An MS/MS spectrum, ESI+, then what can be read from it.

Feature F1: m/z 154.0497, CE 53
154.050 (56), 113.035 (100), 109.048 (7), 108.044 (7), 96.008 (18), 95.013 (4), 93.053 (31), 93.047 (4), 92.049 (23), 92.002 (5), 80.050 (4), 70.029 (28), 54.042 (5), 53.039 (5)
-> Ion C7H8NO3+, likely [M+H]+ of C7H7NO3; structure open. The spectrum may be mixed. Observed at 1.9 min.

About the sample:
Organism or sample type: Mus musculus
Instrument: Thermo Q Exactive Orbitrap
Study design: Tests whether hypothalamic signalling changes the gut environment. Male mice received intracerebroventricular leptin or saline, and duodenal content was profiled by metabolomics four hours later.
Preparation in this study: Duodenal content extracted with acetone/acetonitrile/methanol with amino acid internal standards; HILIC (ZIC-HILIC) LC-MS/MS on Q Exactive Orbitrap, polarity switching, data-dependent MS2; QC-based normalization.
Treatment: intracerebroventricular leptin
Time: 4 h after injection
Material: duodenum intestinal content
Dose: 3 µg per mouse
Title: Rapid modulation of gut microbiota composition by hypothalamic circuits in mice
